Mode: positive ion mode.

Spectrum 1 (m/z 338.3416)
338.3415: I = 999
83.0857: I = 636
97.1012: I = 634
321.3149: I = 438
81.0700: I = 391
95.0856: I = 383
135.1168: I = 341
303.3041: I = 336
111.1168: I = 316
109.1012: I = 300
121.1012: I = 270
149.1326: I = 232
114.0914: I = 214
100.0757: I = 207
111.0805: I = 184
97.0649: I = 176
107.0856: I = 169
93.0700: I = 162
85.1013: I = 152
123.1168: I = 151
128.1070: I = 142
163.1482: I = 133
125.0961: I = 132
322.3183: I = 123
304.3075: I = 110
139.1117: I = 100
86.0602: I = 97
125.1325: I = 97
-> Ion C22H44NO+, likely [M+H]+ of C22H43NO; structure open. Likely class: Fatty Acyls. It comes off at 6.2 min.
Fragment ions: 81.0700 = C6H9+; 83.0857 = C6H11+; 85.1013 = C6H13+; 86.0602 = C4H8NO+; 93.0700 = C7H9+; 95.0856 = C7H11+; 97.0649 = C6H9O+; 97.1012 = C7H13+; 100.0757 = C5H10NO+; 107.0856 = C8H11+; 109.1012 = C8H13+; 111.0805 = C7H11O+; 111.1168 = C8H15+; 114.0914 = C6H12NO+; 121.1012 = C9H13+; 123.1168 = C9H15+; 125.0961 = C8H13O+; 125.1325 = C9H17+; 128.1070 = C7H14NO+; 135.1168 = C10H15+; 139.1117 = C9H15O+; 149.1326 = C11H17+; 163.1482 = C12H19+; 303.3041 = C22H39+ (loss of H2O + NH3); 321.3149 = C22H41O+ (loss of NH3); 338.3415 = C22H44NO+ precursor

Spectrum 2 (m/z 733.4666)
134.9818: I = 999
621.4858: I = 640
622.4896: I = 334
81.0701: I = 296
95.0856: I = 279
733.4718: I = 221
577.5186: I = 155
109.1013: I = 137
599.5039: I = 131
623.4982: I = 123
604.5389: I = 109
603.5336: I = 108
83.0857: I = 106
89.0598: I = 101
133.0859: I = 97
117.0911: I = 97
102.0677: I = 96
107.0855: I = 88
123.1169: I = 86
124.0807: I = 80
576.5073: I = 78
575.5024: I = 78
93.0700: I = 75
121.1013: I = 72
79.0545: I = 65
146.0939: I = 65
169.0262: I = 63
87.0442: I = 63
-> Low-mass fragments fit 123.1169 C9H15+, 121.1013 C9H13+, 109.1013 C8H13+, 107.0855 C8H11+, 95.0856 C7H11+, 93.0700 C7H9+, 89.0598 C4H9O2+, 87.0442 C4H7O2+, 83.0857 C6H11+, 81.0701 C6H9+, 79.0545 C6H7+. It comes off at 6.2 min.

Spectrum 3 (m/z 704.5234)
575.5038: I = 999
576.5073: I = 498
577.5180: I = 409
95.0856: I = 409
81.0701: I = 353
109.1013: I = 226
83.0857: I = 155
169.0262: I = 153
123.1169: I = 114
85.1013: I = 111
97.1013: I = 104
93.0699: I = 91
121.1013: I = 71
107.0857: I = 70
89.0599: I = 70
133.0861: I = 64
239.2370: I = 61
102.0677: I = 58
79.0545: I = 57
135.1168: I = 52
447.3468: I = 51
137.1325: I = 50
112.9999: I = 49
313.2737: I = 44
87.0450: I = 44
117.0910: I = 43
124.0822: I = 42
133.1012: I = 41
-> Ion C38H75NO8P+, likely [M+NH4]+ of C38H71O8P; structure open. Likely class: Glycerophospholipids. It comes off at 6.2 min.
Ranked candidates for C38H71O8P [M+NH4]+: CCCCCC=CCC=CCCCCCCCC(=O)OC(COC(=O)CCCCCCCCCCCCCCC)COP(=O)(O)OC, p=30%; CCCCCC=CCC=CCCCCCCCC(=O)OCC(COP(=O)(O)OC)OC(=O)CCCCCCCCCCCCCCC (in silico), p=4%; none of these, p=66%
Fragment ions: 79.0545 = C6H7+; 81.0701 = C6H9+; 83.0857 = C6H11+; 85.1013 = C6H13+; 87.0450 = C4H7O2+; 93.0699 = C7H9+; 95.0856 = C7H11+; 97.1013 = C7H13+; 107.0857 = C8H11+; 109.1013 = C8H13+; 112.9999 = CH6O4P+; 117.0910 = C6H13O2+; 121.1013 = C9H13+; 123.1169 = C9H15+; 133.1012 = C10H13+; 135.1168 = C10H15+; 137.1325 = C10H17+; 169.0262 = C4H10O5P+; 239.2370 = C16H31O+; 313.2737 = C19H37O3+; 575.5038 = C37H67O4+; 577.5180 = C37H69O4+

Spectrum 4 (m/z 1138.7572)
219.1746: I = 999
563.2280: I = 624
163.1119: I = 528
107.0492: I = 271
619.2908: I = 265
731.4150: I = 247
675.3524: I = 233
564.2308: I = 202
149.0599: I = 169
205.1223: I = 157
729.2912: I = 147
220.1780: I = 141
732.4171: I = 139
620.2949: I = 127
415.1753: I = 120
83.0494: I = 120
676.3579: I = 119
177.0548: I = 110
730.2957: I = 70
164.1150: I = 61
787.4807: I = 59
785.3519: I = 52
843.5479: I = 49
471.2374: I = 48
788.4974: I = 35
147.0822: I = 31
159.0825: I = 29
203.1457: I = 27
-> Tentative composition C69H104NO12+. It comes off at 6.3 min.
Ranked candidates for C69H100O12 [M+NH4]+: CC(C)(C)c1cc(CCC(=O)OC(OC(=O)CCc2cc(C(C)(C)C)c(O)c(C(C)(C)C)c2)(OC(=O)CCc2cc(C(C)(C)C)c(O)c(C(C)(C)C)c2)OC(=O)CCc2cc(C(C)(C)C)c(O)c(C(C)(C)C)c2)cc(C(C)(C)C)c1O, p=11%; CC(C)(C)c1cc(CCC(=O)OCC(COC(=O)CCc2cc(C(C)(C)C)c(O)c(C(C)(C)C)c2)(COC(=O)CCc2cc(C(C)(C)C)c(O)c(C(C)(C)C)c2)COC(=O)CCc2cc(C(C)(C)C)c(O)c(C(C)(C)C)c2)ccc1O, p=9%; none of these, p=80%
Fragment ions: 83.0494 = C5H7O+; 107.0492 = C7H7O+; 149.0599 = C9H9O2+; 163.1119 = C11H15O+; 177.0548 = C10H9O3+; 205.1223 = C13H17O2+; 219.1746 = C15H23O+; 415.1753 = C23H27O7+; 471.2374 = C27H35O7+; 675.3524 = C40H51O9+; 676.3579 = C40H52O9+•; 729.2912 = C41H45O12+; 731.4150 = C44H59O9+; 785.3519 = C45H53O12+; 787.4807 = C48H67O9+

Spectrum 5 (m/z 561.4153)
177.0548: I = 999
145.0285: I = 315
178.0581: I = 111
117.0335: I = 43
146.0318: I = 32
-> Tentative composition C34H57O6+. Likely class: Cinnamic acids and derivatives. It comes off at 6.3 min.
Fragment ions: 117.0335 = C8H5O+; 145.0285 = C9H5O2+; 177.0548 = C10H9O3+

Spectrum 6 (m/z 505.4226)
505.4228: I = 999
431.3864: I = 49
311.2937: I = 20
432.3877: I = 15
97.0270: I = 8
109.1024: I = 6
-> Ion C30H58NaO4+, likely [M+Na]+ of C30H58O4; structure open. This ion alone may not settle the call. It comes off at 6.3 min.
Fragment ions: 97.0270 = C3H6NaO2+; 311.2937 = C20H39O2+; 505.4228 = C30H58NaO4+ precursor

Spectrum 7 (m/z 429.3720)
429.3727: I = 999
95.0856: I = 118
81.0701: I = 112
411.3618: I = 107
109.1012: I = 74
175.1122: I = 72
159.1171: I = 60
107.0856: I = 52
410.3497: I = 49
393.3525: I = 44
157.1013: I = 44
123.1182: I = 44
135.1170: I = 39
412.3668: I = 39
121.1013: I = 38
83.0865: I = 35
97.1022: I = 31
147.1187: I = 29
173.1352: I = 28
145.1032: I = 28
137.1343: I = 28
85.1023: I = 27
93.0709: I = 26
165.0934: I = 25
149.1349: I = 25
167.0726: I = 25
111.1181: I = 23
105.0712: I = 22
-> Ion C29H49O2+, likely [M+H]+ of C29H48O2; structure open. Likely class: Steroids and steroid derivatives. It comes off at 6.4 min.
Ranked candidates for C29H48O2 [M+H]+: CCC(CCC(C)C1CCC2C3C(=O)C=C4CC(O)CCC4(C)C3CCC12C)C(C)C, p=24%; 6alpha-hydroxystigmast-4-en-3-one, CCC(CCC(C)C1CCC2C3CC(O)C4=CC(=O)CCC4(C)C3CCC12C)C(C)C, p=10%; CCC(CCC(C)C1CCC2C3C(C=O)=C4CC(O)CCC4(C)C3CCC12C)C(C)C, p=5%; none of these, p=61%
Fragment ions: 81.0701 = C6H9+; 83.0865 = C6H11+; 95.0856 = C7H11+; 107.0856 = C8H11+; 109.1012 = C8H13+; 121.1013 = C9H13+; 135.1170 = C10H15+; 157.1013 = C12H13+; 159.1171 = C12H15+; 175.1122 = C12H15O+; 393.3525 = C29H45+ (loss of 2 H2O); 411.3618 = C29H47O+ (loss of H2O); 429.3727 = C29H49O2+ precursor

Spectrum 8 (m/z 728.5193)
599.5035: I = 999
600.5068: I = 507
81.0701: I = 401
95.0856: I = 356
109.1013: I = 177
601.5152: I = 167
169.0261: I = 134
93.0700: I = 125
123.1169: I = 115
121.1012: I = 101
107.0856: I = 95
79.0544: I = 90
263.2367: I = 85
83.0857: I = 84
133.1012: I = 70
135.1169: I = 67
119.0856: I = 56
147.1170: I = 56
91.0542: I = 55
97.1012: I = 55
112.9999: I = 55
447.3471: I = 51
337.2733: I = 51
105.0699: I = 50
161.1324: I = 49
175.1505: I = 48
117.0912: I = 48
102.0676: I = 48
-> Tentative composition C40H75NO8P+. It comes off at 6.4 min.
Fragment ions: 79.0544 = C6H7+; 81.0701 = C6H9+; 83.0857 = C6H11+; 91.0542 = C7H7+; 93.0700 = C7H9+; 95.0856 = C7H11+; 97.1012 = C7H13+; 105.0699 = C8H9+; 107.0856 = C8H11+; 109.1013 = C8H13+; 112.9999 = CH6O4P+; 117.0912 = C6H13O2+; 119.0856 = C9H11+; 121.1012 = C9H13+; 123.1169 = C9H15+; 133.1012 = C10H13+; 135.1169 = C10H15+; 147.1170 = C11H15+; 161.1324 = C12H17+; 169.0261 = C4H10O5P+; 263.2367 = C18H31O+; 337.2733 = C21H37O3+; 447.3471 = C28H47O4+; 599.5035 = C39H67O4+

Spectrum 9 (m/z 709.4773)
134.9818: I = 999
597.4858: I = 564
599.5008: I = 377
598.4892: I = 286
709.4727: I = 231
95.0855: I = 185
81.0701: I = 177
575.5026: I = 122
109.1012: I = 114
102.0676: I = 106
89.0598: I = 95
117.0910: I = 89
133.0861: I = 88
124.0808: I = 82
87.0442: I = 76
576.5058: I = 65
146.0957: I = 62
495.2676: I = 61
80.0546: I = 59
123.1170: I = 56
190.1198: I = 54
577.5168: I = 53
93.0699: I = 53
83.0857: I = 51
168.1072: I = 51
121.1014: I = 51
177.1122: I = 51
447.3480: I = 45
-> [M+Na]+ of C38H71O8P; a weak lead is CCCCCC=CCC=CCCCCCCCCCC(=O)OC(COC(=O)CCCCCCCCCCCCC)COP(=O)(O)OC or something close to it. Likely class: Glycerophospholipids. It comes off at 6.5 min.
Ranked candidates for C38H71O8P [M+Na]+: CCCCCC=CCC=CCCCCCCCC(=O)OC(COC(=O)CCCCCCCCCCCCCCC)COP(=O)(O)OC, p=21%; CCCC=CCC=CCCCCCCCC(=O)OC(COC(=O)CCCCCCCCCCCCCCCCC)COP(=O)(O)OC, p=4%; CCCCCC=CCC=CCCCCCCCCCC(=O)OC(COC(=O)CCCCCCCCCCCCC)COP(=O)(O)OC, p=3%; CCCCCCC=CCC=CCCCCCCCC(=O)OC(COC(=O)CCCCCCCCCCCCCC)COP(=O)(O)OC, p=3%; none of these, p=69%
Fragment ions: 81.0701 = C6H9+; 83.0857 = C6H11+; 87.0442 = C4H7O2+; 93.0699 = C7H9+; 95.0855 = C7H11+; 109.1012 = C8H13+; 117.0910 = C6H13O2+; 121.1014 = C9H13+; 123.1170 = C9H15+; 134.9818 = CH5NaO4P+; 447.3480 = C28H47O4+; 599.5008 = C37H68NaO4+; 709.4727 = C38H71NaO8P+ precursor

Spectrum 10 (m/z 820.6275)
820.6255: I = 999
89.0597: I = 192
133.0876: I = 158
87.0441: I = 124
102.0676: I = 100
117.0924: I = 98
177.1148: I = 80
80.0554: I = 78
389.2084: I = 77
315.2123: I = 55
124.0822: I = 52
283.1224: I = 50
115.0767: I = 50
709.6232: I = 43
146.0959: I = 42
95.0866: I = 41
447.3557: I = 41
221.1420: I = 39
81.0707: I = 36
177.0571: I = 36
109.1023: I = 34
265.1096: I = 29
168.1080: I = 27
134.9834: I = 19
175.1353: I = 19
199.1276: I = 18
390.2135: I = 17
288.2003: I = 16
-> Tentative composition C48H87NO7P+. This scan alone may not settle the call. It comes off at 6.6 min.
Fragment ions: 81.0707 = C6H9+; 87.0441 = C4H7O2+; 134.9834 = C3H4O4P+; 146.0959 = C10H12N+; 177.0571 = C13H7N+•; 221.1420 = C13H19NO2+•; 265.1096 = C17H15NO2+•; 315.2123 = C24H27+; 389.2084 = C19H34O6P+; 820.6255 = C48H87NO7P+ precursor

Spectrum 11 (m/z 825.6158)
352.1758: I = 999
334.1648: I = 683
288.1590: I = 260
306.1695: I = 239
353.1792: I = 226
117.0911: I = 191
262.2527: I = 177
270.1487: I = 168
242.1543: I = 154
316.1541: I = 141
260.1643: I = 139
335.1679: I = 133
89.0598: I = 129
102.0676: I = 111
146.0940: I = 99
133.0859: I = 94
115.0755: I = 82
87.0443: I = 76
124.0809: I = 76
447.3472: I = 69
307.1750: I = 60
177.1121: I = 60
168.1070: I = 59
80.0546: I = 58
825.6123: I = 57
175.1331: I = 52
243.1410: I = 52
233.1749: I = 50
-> Low-mass fragments fit 115.0755 C6H11O2+, 89.0598 C4H9O2+, 87.0443 C4H7O2+. It comes off at 6.6 min.

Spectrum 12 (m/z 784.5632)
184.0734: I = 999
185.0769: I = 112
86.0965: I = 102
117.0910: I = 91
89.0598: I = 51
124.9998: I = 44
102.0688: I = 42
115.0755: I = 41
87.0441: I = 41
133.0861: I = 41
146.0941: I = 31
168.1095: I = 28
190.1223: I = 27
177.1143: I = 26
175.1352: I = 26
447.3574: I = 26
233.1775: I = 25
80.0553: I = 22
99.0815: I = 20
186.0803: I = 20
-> Low-mass fragments fit 89.0598 C4H9O2+, 86.0965 C5H12N+. It comes off at 6.6 min.

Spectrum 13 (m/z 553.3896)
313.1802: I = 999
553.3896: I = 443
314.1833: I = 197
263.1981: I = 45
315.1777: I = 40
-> Ion C30H58NaO5S+, likely [M+Na]+ of C30H58O5S; structure open. It comes off at 6.6 min.
Ranked candidates for C30H58O5S [M+Na]+: Didodecyl 3,3'-sulphinylbispropionate, CCCCCCCCCCCCOC(=O)CC[S+]([O-])CCC(=O)OCCCCCCCCCCCC, p=37%; none of these, p=63%
Fragment ions: 263.1981 = C15H28NaO2+; 313.1802 = C15H30NaO3S+; 553.3896 = C30H58NaO5S+ precursor

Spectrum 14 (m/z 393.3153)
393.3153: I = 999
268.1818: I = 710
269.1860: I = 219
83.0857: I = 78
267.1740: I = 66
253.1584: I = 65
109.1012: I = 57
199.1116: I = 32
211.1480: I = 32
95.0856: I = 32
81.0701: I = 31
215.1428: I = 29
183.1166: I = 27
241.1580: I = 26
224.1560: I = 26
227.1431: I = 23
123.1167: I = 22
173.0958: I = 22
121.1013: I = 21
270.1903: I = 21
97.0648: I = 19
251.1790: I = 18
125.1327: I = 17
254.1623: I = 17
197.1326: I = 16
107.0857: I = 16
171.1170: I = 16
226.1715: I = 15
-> Tentative composition C28H41O+. This scan alone may not settle the call. It comes off at 6.6 min.
Ranked candidates for C28H40O [M+H]+: Ergosta-4,6,8(14),22-tetraen-3-one, CC(C)C(C)C=CC(C)C1CCC2=C3C=CC4=CC(=O)CCC4(C)C3CCC21C, p=33%; none of these, p=67%
Fragment ions: 81.0701 = C6H9+; 83.0857 = C6H11+; 95.0856 = C7H11+; 109.1012 = C8H13+; 199.1116 = C14H15O+; 211.1480 = C16H19+; 215.1428 = C15H19O+; 253.1584 = C18H21O+; 267.1740 = C19H23O+; 268.1818 = C19H24O+•; 393.3153 = C28H41O+ precursor

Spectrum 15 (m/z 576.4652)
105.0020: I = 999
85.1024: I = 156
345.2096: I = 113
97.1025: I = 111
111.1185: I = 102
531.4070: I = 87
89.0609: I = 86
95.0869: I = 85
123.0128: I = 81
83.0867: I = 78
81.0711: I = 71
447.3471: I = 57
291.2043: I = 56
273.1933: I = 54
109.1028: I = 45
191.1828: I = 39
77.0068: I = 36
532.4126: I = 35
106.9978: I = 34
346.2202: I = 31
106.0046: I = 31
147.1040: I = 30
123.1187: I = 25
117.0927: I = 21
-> Tentative composition C32H66NO5S+. This scan alone may not settle the call. Some main peaks are unassigned, so the spectrum may be mixed. It comes off at 6.6 min.

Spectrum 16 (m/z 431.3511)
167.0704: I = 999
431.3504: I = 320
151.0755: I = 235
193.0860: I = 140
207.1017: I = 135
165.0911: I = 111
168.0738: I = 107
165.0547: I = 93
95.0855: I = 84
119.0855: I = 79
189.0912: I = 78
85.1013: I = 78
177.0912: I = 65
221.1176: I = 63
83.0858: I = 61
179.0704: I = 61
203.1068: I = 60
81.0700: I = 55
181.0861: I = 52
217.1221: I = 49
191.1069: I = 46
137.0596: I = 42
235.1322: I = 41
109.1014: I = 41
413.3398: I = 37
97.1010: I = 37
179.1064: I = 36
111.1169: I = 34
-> Ion C28H47O3+, likely [M+H]+ of C28H46O3; structure open. It comes off at 6.7 min.
Ranked candidates for C28H46O3 [M+H]+: CC(=CCC1=C(O)C(C)=C(C)C(=O)C1=O)CCCC(C)CCCC(C)CCCC(C)C, p=25%; CC1=C(C)C2=C(CCC(C)(CCCC(C)CCCC(C)CCCC(C)C)O2)C(=O)C1=O, p=19%; 2-hexadecyl-2,7,8-trimethyl-3,4-dihydrochromene-5,6-dione, CCCCCCCCCCCCCCCCC1(C)CCC2=C(O1)C(C)=C(C)C(=O)C2=O, p=3%; none of these, p=53%
Fragment ions: 81.0700 = C6H9+; 83.0858 = C6H11+; 85.1013 = C6H13+; 95.0855 = C7H11+; 109.1014 = C8H13+; 119.0855 = C9H11+; 137.0596 = C8H9O2+; 151.0755 = C9H11O2+; 165.0547 = C9H9O3+; 165.0911 = C10H13O2+; 167.0704 = C9H11O3+; 177.0912 = C11H13O2+; 179.0704 = C10H11O3+; 181.0861 = C10H13O3+; 189.0912 = C12H13O2+; 191.1069 = C12H15O2+; 193.0860 = C11H13O3+; 203.1068 = C13H15O2+; 207.1017 = C12H15O3+; 217.1221 = C14H17O2+; 221.1176 = C13H17O3+; 235.1322 = C14H19O3+; 431.3504 = C28H47O3+ precursor

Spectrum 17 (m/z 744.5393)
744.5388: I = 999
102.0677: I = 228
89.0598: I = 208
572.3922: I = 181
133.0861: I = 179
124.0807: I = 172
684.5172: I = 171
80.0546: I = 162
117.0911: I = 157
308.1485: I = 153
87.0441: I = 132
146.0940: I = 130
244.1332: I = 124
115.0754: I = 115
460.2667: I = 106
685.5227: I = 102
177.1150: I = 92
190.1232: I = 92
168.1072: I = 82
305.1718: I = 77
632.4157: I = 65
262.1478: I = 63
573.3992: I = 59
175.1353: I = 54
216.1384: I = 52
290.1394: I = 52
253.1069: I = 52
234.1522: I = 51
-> Neutral losses: C2H4O2 to 684.5172. Low-mass fragments fit 89.0598 C4H9O2+, 87.0441 C4H7O2+. Often a marker: 89.0598 (polyethylene glycol unit); isomers are possible. It comes off at 6.7 min.

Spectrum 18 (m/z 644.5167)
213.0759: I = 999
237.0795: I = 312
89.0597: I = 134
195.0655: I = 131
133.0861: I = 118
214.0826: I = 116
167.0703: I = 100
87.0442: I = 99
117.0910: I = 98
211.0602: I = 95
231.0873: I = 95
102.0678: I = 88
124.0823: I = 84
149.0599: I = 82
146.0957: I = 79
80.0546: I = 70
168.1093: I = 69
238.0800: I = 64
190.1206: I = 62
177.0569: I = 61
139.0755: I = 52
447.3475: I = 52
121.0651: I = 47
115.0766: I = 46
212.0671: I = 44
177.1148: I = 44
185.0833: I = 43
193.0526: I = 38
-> Low-mass fragments fit 146.0957 C10H12N+, 133.0861 C6H13O3+, 89.0597 C4H9O2+, 87.0442 C4H7O2+. It comes off at 6.7 min.

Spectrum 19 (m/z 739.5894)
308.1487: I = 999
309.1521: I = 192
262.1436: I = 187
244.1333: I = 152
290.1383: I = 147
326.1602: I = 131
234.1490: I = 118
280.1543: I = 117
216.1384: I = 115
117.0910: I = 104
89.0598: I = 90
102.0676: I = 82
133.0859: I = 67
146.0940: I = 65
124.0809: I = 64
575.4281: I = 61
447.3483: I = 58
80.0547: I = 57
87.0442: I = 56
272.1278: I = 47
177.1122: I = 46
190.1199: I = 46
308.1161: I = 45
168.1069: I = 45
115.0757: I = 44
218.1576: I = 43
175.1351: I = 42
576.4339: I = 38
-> Low-mass fragments fit 89.0598 C4H9O2+, 87.0442 C4H7O2+. It comes off at 6.7 min.

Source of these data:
Species: Zea mays
MS platform: Q-Exactive
Preparation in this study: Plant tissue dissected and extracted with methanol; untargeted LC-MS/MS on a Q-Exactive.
Extract: methanol
Material: corn plant tissue
Treatment: untreated control
Study: Corn-Bacillus Interaction V
Repository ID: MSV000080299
